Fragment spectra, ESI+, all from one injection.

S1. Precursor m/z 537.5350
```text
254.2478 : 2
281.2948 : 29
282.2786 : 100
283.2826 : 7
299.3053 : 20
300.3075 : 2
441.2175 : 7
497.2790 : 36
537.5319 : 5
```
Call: [M+H]+ of C34H68N2O2; a weak lead is N-[2-(hexadecanoylamino)ethyl]hexadecanamide, CCCCCCCCCCCCCCCC(=O)NCCNC(=O)CCCCCCCCCCCCCCC or something close to it. Likely class: Fatty Acyls. Estimated probability 0.66. Eluted at 5.6 min.
Candidates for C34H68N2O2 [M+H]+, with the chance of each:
  N-[2-(hexadecanoylamino)ethyl]hexadecanamide, CCCCCCCCCCCCCCCC(=O)NCCNC(=O)CCCCCCCCCCCCCCC: 66%
  something else: 34%
Annotated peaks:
  537.5319: C34H69N2O2+ precursor
  299.3053: C18H39N2O+
  282.2786: C18H36NO+
  281.2948: C18H37N2+

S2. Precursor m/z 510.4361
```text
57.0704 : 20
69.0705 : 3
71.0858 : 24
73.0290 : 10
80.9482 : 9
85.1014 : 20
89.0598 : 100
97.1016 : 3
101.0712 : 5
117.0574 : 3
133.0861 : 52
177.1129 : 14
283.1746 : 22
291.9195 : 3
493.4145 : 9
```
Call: [M+NH4]+ of C27H56O7; a weak lead is CCCCCCCCCCCCCCCOCCOCCOCCOCCOCCOCCO or something close to it. Likely class: Organooxygen compounds. Estimated probability 0.53. Eluted at 5.7 min.
Candidates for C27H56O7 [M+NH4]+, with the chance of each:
  CCCCCCCCCCCCCCCOCCOCCOCCOCCOCCOCCO: 48%
  something else: 52%
Annotated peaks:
  283.1746: C12H27O7+
  85.1014: C6H13+
  73.0290: C3H5O2+
  71.0858: C5H11+
  57.0704: C4H9+

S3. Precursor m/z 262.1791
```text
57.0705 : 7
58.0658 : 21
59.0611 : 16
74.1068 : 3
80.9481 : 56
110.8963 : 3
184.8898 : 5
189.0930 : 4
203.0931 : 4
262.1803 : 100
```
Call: Best ion formula, uncertain: C16H24NO2+. This scan alone may not settle the call. Eluted at 5.8 min.

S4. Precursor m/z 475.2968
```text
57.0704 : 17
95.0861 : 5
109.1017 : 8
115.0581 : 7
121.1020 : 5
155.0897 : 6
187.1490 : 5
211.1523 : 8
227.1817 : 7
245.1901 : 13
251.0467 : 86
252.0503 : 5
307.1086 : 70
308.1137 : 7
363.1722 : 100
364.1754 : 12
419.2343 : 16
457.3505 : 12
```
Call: Tentatively bis(2,4-ditert-butylphenyl) hydrogen phosphate, CC(C)(C)c1ccc(OP(=O)(O)Oc2ccc(C(C)(C)C)cc2C(C)(C)C)c(C(C)(C)C)c1 (C28H43O4P, [M+H]+). Likely class: Organic phosphoric acids and derivatives. Estimated probability 0.55. Eluted at 5.7 min.
Candidates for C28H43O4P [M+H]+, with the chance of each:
  bis(2,4-ditert-butylphenyl) hydrogen phosphate, CC(C)(C)c1ccc(OP(=O)(O)Oc2ccc(C(C)(C)C)cc2C(C)(C)C)c(C(C)(C)C)c1: 55%
  something else: 45%
Annotated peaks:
  419.2343: C24H36O4P+ loss of C4H8
  363.1722: C20H28O4P+ loss of C8H16
  307.1086: C16H20O4P+ loss of C12H24
  251.0467: C12H12O4P+
  245.1901: C17H25O+
  187.1490: C14H19+
  121.1020: C9H13+
  109.1017: C8H13+
  95.0861: C7H11+
  57.0704: C4H9+

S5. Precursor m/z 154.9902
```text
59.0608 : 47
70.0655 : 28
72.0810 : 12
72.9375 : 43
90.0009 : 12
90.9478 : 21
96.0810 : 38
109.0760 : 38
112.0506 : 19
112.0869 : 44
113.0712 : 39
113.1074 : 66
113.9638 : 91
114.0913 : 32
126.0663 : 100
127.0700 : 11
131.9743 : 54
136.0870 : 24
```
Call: Reads as iron adduct ion (FeC4H7N2O+). Estimated probability 0.93. Eluted at 5.8 min.

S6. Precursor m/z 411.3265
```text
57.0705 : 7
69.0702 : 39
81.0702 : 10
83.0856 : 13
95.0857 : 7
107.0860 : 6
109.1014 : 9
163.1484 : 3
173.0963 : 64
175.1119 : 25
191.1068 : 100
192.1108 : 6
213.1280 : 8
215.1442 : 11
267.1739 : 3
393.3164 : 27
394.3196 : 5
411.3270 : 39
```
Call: [M+H]+ of C28H42O2; a weak lead is CC(C)C(C)C=CC(C)C1CCC2C3=C(CCC21C)C1(C)CCC(O)CC1=CC3=O or something close to it. Estimated probability 0.50. Eluted at 5.7 min.
Candidates, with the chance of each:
  CC(C)C(C)C=CC(C)C1CCC2C3=C(CCC21C)C1(C)CCC(O)CC1=CC3=O as [M+H]+: 36%
  Ergosterol peroxide, CC(C)C(C)C=CC(C)C1CCC2C1(C)CCC1C23C=CC2(CC(O)CCC12C)OO3 as [M+H-H2O]+: 5%
  something else: 59%
Annotated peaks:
  411.3270: C28H43O2+ precursor
  393.3164: C28H41O+ loss of H2O
  215.1442: C15H19O+ loss of C13H24O
  213.1280: C15H17O+ loss of C13H26O
  191.1068: C12H15O2+
  175.1119: C12H15O+
  173.0963: C12H13O+
  109.1014: C8H13+
  107.0860: C8H11+
  95.0857: C7H11+
  83.0856: C6H11+
  81.0702: C6H9+
  69.0702: C5H9+
  57.0705: C4H9+

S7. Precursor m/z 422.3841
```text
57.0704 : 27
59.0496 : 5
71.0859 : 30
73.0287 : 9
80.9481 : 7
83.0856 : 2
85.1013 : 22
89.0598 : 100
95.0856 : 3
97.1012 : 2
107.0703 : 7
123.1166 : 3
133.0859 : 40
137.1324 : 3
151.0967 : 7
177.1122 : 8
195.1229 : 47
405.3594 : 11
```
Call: Likely 2-[2-[2-(2-pentadecoxyethoxy)ethoxy]ethoxy]ethanol, CCCCCCCCCCCCCCCOCCOCCOCCOCCO or a close isomer (C23H48O5, [M+NH4]+). Likely class: Organooxygen compounds. Estimated probability 0.70. Eluted at 5.7 min.
Candidates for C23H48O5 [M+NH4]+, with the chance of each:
  2-[2-[2-(2-pentadecoxyethoxy)ethoxy]ethoxy]ethanol, CCCCCCCCCCCCCCCOCCOCCOCCOCCO: 70%
  something else: 30%
Annotated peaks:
  405.3594: C23H49O5+ loss of NH3
  195.1229: C8H19O5+
  151.0967: C6H15O4+
  107.0703: C4H11O3+
  85.1013: C6H13+
  73.0287: C3H5O2+
  71.0859: C5H11+
  59.0496: C3H7O+
  57.0704: C4H9+

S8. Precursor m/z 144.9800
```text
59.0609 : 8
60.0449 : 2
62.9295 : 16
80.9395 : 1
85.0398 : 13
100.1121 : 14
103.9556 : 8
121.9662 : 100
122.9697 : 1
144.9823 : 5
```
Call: Likely inorganic or metal-containing ion. This scan alone may not settle the call. Estimated probability 0.73. Eluted at 5.8 min.

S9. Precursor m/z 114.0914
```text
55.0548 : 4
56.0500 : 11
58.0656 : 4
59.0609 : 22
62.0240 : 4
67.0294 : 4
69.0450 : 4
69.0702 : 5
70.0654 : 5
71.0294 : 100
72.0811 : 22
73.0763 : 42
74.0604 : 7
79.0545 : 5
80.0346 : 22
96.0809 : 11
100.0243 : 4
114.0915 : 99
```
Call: Best ion formula, uncertain: C6H12NO+. Much of the strong signal is not assigned to this ion. Eluted at 5.8 min.

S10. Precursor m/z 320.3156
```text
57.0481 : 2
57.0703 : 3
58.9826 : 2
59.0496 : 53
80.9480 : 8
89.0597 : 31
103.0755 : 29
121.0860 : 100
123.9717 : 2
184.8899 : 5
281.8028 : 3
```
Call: Likely 1-[2-(2-methoxyethoxy)ethoxy]tridecane, CCCCCCCCCCCCCOCCOCCOC or a close isomer (C18H38O3, [M+NH4]+). Likely class: Organooxygen compounds. Estimated probability 0.72. Eluted at 5.7 min.
Candidates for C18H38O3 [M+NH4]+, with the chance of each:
  1-[2-(2-methoxyethoxy)ethoxy]tridecane, CCCCCCCCCCCCCOCCOCCOC: 72%
  something else: 28%
Annotated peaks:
  121.0860: C5H13O3+ loss of C13H29N
  103.0755: C5H11O2+
  59.0496: C3H7O+

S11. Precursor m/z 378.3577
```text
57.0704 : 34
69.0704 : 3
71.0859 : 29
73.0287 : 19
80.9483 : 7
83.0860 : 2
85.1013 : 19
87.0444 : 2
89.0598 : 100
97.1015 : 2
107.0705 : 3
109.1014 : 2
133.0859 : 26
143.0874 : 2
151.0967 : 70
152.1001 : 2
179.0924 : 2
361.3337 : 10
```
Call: Likely 2-[2-(2-pentadecoxyethoxy)ethoxy]ethanol, CCCCCCCCCCCCCCCOCCOCCOCCO or a close isomer (C21H44O4, [M+NH4]+). Likely class: Organooxygen compounds. Estimated probability 0.70. Eluted at 5.7 min.
Candidates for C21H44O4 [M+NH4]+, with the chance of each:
  2-[2-(2-pentadecoxyethoxy)ethoxy]ethanol, CCCCCCCCCCCCCCCOCCOCCOCCO: 70%
  something else: 30%
Annotated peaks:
  361.3337: C21H45O4+ loss of NH3
  151.0967: C6H15O4+
  85.1013: C6H13+
  73.0287: C3H5O2+
  71.0859: C5H11+
  57.0704: C4H9+

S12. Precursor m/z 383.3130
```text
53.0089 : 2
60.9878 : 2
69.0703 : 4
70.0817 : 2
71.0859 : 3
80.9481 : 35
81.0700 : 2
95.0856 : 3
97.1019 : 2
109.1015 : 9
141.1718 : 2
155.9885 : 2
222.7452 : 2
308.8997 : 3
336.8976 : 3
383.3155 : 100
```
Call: Composition C21H44NaO4+; not identified further. This ion alone may not settle the call. Eluted at 5.7 min.

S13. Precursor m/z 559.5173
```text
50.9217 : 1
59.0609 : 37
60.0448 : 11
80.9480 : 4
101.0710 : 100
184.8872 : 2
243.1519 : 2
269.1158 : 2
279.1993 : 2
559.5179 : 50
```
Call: [M+Na]+ of C34H68N2O2; a weak lead is N-[2-(hexadecanoylamino)ethyl]hexadecanamide, CCCCCCCCCCCCCCCC(=O)NCCNC(=O)CCCCCCCCCCCCCCC or something close to it. Likely class: Fatty Acyls. This ion alone may not settle the call. Estimated probability 0.57. Eluted at 5.7 min.
Annotated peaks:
  559.5179: C34H68N2NaO2+ precursor
  101.0710: C4H9N2O+
  60.0448: C2H6NO+
  59.0609: C2H7N2+

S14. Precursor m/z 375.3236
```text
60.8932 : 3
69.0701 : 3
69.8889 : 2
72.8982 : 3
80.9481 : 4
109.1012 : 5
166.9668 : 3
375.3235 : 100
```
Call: Composition C23H44NaO2+; not identified further. This ion alone may not settle the call. Eluted at 5.7 min.

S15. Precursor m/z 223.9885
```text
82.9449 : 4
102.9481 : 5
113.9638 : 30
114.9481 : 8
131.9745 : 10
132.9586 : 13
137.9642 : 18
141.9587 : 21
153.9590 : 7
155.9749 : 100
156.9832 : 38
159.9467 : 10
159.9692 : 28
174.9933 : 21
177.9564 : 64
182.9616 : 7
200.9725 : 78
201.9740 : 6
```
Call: Likely inorganic or metal-containing ion. Estimated probability 0.80. Eluted at 5.8 min.

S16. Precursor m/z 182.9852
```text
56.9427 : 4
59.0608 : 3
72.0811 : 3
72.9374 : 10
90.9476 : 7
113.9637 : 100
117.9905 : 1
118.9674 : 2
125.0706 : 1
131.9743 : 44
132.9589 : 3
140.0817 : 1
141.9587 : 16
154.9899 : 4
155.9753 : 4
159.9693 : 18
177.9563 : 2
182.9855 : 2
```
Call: Likely inorganic or metal-containing ion. Estimated probability 0.80. Eluted at 5.6 min.

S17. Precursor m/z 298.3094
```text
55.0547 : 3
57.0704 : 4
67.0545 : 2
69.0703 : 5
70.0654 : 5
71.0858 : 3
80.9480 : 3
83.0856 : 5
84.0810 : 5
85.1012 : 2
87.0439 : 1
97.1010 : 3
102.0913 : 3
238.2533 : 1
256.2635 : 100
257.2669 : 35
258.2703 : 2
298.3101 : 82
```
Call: C19H40NO+; most likely C19H39NO as [M+H]+. No structure assigned. Estimated probability 0.85. Eluted at 5.8 min.
Annotated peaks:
  298.3101: C19H40NO+ precursor
  256.2635: C16H34NO+ loss of C3H6
  84.0810: C5H10N+
  83.0856: C6H11+
  70.0654: C4H8N+
  69.0703: C5H9+
  57.0704: C4H9+

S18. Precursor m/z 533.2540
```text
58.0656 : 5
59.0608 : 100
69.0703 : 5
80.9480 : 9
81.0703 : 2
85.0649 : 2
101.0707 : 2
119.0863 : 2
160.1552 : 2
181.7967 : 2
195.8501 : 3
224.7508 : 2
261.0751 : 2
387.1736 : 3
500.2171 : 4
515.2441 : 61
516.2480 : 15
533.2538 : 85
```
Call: C33H33N4O3+; most likely C33H32N4O3 as [M+H]+. No structure assigned. Likely class: Tetrapyrroles and derivatives. This scan alone may not settle the call. Estimated probability 0.75. Eluted at 5.6 min.
Annotated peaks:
  533.2538: C33H33N4O3+ precursor
  515.2441: C33H31N4O2+ loss of H2O
  69.0703: C5H9+
  59.0608: C2H7N2+
  58.0656: C3H8N+

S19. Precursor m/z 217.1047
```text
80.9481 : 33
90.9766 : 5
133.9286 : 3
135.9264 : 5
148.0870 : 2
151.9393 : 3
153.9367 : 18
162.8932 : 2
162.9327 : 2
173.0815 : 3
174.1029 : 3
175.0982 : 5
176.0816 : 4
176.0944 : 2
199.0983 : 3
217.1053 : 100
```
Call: Likely inorganic or metal-containing ion. Estimated probability 0.80. Eluted at 5.8 min.

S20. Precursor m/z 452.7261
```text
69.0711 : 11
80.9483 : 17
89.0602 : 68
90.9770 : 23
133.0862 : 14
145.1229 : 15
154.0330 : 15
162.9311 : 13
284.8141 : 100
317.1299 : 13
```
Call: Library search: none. No confident formula. Low-mass fragments fit 145.1229 C8H17O2+, 89.0602 C4H9O2+, 69.0711 C5H9+. Often a marker: 89.0602 (polyethylene glycol unit); isomers are possible. Eluted at 5.8 min.

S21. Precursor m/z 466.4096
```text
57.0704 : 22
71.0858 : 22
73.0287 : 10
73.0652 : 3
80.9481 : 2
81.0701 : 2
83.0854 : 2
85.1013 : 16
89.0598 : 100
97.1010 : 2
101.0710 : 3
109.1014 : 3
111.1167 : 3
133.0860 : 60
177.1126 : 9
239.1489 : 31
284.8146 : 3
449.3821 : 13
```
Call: [M+NH4]+ of C25H52O6; a weak lead is CCCCCCCCCCCCCCCOCCOCCOCCOCCOCCO or something close to it. Likely class: Organooxygen compounds. Estimated probability 0.57. Eluted at 5.7 min.
Candidates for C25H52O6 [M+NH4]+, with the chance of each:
  CCCCCCCCCCCCCCCOCCOCCOCCOCCOCCO: 57%
  something else: 43%
Annotated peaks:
  449.3821: C25H53O6+ loss of NH3
  239.1489: C10H23O6+
  85.1013: C6H13+
  73.0287: C3H5O2+
  71.0858: C5H11+
  57.0704: C4H9+

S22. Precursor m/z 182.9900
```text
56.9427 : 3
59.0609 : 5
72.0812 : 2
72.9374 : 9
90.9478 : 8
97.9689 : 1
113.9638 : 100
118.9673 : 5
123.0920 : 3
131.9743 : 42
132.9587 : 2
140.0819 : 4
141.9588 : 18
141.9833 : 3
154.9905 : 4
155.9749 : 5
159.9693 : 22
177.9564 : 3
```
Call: Likely inorganic or metal-containing ion. Estimated probability 0.80. Eluted at 5.8 min.

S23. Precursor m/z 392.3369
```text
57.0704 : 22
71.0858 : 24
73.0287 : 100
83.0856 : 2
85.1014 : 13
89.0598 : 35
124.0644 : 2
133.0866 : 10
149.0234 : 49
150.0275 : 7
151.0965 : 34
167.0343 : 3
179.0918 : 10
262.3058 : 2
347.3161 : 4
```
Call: C21H46NO5+; most likely C21H42O5 as [M+NH4]+. No structure assigned. Estimated probability 0.78. Eluted at 5.8 min.
Candidates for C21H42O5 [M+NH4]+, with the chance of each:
  CCCCCCCCCCCCCCOCCOCCOCCOC=O (in silico): 19%
  something else: 81%
Annotated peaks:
  179.0918: C7H15O5+
  151.0965: C6H15O4+
  85.1014: C6H13+
  73.0287: C3H5O2+
  71.0858: C5H11+
  57.0704: C4H9+

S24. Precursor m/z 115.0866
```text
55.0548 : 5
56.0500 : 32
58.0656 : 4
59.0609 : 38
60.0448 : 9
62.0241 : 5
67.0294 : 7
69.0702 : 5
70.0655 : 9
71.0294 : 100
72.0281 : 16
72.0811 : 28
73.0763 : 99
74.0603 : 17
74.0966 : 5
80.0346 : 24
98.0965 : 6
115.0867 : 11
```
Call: C5H11N2O+; most likely C5H10N2O as [M+H]+. No structure assigned. Estimated probability 0.89. Eluted at 5.7 min.
Candidates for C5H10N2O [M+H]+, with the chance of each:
  N-(1-aminopropylidene)acetamide, CCC(N)=NC(C)=O: 6%
  N-ethanimidoyl-N-methylacetamide, CC(=N)N(C)C(C)=O: 5%
  something else: 89%
Annotated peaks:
  115.0867: C5H11N2O+ precursor
  74.0603: C3H8NO+ loss of C2H3N
  73.0763: C3H9N2+ loss of C2H2O
  72.0811: C4H10N+ loss of HNCO
  70.0655: C4H8N+ loss of CH3NO
  67.0294: C3H3N2+ loss of C2H8O
  60.0448: C2H6NO+ loss of C3H5N
  59.0609: C2H7N2+ loss of C3H4O
  56.0500: C3H6N+ loss of C2H5NO
  55.0548: C4H7+ loss of CH4N2O

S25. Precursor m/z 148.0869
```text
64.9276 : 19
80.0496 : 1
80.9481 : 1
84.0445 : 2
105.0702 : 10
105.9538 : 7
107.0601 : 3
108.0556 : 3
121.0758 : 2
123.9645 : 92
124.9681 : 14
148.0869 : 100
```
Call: Composition C8H10N3+; not identified further. This scan alone may not settle the call. Much of the strong signal is not assigned to this ion. Eluted at 5.8 min.

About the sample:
Source given for the study: environmental samples
Instrument: Q Exactive
Preparation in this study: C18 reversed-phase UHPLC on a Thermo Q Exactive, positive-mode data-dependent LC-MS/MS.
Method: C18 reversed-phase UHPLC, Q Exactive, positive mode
Project: EMP 500 Metabolomics
